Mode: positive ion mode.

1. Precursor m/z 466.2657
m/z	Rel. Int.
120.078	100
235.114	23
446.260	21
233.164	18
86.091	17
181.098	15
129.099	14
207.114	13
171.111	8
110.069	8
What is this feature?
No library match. No formula scored well. Losses from the precursor: HF to 446.260. Eluted at 245 s.

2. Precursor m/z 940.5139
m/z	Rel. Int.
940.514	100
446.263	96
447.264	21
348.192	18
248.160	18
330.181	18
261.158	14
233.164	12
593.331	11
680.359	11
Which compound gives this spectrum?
Tentative composition C46H70N9O12+. Eluted at 245 s.
Peaks: 233.164: C14H21N2O+ | 248.160: C10H22N3O4+ | 940.514: precursor

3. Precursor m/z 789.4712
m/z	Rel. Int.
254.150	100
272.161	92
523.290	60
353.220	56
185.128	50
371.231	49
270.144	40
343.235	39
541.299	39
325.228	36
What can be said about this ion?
[M+H]+ of C35H64N8O12; a weak lead is CC(C)CC(N)C(=O)NC(C)C(=O)NC(CO)C(=O)NC(C(=O)NC(CO)C(=O)NC(C(=O)NC(C(=O)NC(CC(C)C)C(=O)O)C(C)C)C(C)O)C(C)C or something close to it. Eluted at 252 s.
Peaks: 185.128: C9H17N2O2+ | 254.150: C12H20N3O3+ | 325.228: C21H29N2O+
Possible structures for C35H64N8O12 [M+H]+ (probability): CC(C)CC(N)C(=O)NC(C)C(=O)NC(CO)C(=O)NC(C(=O)NC(CO)C(=O)NC(C(=O)NC(C(=O)NC(CC(C)C)C(=O)O)C(C)C)C(C)O)C(C)C 0.36 | not listed 0.64

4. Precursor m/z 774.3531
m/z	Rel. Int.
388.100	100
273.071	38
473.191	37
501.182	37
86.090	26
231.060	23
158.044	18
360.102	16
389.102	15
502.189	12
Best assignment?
Tentative composition C32H52N7O15+. Eluted at 256 s.
Peaks: 158.044: C4H6N4O3+•

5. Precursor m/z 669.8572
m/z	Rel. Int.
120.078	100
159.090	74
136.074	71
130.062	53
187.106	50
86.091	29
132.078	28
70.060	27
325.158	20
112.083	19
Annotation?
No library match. No formula scored well. Eluted at 257 s.

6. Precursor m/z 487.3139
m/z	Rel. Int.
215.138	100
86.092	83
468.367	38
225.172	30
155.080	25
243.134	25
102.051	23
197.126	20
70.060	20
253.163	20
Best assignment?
C23H43N4O7+; most likely C23H42N4O7 as [M+H]+. No structure assigned. Eluted at 264 s.
Peaks: 197.126: C5H17N4O4+ | 215.138: C10H19N2O3+ | 225.172: C11H21N4O+ | 243.134: C11H19N2O4+

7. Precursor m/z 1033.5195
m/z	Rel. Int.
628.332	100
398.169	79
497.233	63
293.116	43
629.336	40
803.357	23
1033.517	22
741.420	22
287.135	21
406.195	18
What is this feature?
Tentative composition C47H73N10O16+. Eluted at 265 s.

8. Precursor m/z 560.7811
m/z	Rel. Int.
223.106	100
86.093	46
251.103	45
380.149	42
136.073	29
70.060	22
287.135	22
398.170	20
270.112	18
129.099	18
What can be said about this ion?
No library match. No formula scored well. Eluted at 266 s.

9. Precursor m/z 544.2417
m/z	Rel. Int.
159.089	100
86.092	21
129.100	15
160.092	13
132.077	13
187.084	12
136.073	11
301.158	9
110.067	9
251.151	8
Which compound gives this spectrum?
Tentative composition C26H34N5O8+. This scan alone may not settle the call. Eluted at 273 s.
Peaks: 132.077: C4H10N3O2+ | 251.151: C12H19N4O2+ | 301.158: C22H21O+

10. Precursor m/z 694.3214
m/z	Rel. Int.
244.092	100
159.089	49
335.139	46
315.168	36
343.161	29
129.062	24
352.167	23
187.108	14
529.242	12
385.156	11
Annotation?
C34H44N7O9+; most likely C34H43N7O9 as [M+H]+. No structure assigned. Eluted at 276 s.
Peaks: 187.108: C8H15N2O3+ | 244.092: C9H14N3O5+ | 335.139: C20H19N2O3+ | 343.161: C14H23N4O6+ | 352.167: C20H22N3O3+ | 385.156: C24H21N2O3+

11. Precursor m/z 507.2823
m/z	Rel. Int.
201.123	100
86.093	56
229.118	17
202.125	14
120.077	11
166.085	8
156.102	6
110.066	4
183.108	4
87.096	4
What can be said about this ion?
[M+H]+ of C25H38N4O7; a weak lead is CC(C)CC(NC(=O)C(NC(=O)C(N)CCC(=O)O)C(C)C)C(=O)NC(Cc1ccccc1)C(=O)O or something close to it. Class: Polypeptides. Eluted at 279 s.
Peaks: 156.102: C8H14NO2+ | 201.123: C9H17N2O3+ | 229.118: C10H17N2O4+

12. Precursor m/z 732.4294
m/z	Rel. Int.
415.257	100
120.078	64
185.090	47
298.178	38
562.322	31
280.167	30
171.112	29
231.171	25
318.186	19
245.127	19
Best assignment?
C36H58N7O9+; most likely C36H57N7O9 as [M+H]+. No structure assigned. Eluted at 280 s.
Peaks: 231.171: C11H23N2O3+ | 318.186: C22H24NO+ | 415.257: C19H35N4O6+

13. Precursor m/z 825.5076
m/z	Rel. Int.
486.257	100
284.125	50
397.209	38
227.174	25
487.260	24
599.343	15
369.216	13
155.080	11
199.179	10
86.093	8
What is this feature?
Tentative composition C39H69N8O11+. Eluted at 281 s.
Peaks: 155.080: C5H9N5O+• | 486.257: C21H36N5O8+

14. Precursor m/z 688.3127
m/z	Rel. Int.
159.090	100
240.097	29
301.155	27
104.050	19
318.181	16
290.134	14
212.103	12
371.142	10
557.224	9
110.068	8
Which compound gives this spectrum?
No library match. No formula scored well. Fragments with one fitting formula: 104.050 C7H6N+. Eluted at 287 s.

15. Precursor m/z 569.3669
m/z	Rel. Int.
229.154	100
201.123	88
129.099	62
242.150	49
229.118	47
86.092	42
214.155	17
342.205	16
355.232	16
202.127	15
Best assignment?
C27H49N6O7+; most likely C27H48N6O7 as [M+H]+. No structure assigned. Eluted at 315 s.
Peaks: 201.123: C9H17N2O3+ | 214.155: C10H20N3O2+ | 229.118: C10H17N2O4+ | 229.154: C11H21N2O3+ | 242.150: C11H20N3O3+ | 342.205: C18H30O6+•

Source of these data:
Species: Homo sapiens
Instrument: maXis
Method: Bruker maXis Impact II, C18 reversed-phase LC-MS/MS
Material: sputum
Extract: ethyl acetate and methanol
Clinical group: cystic fibrosis
Dataset: Longitudinal CF Sputum Samples
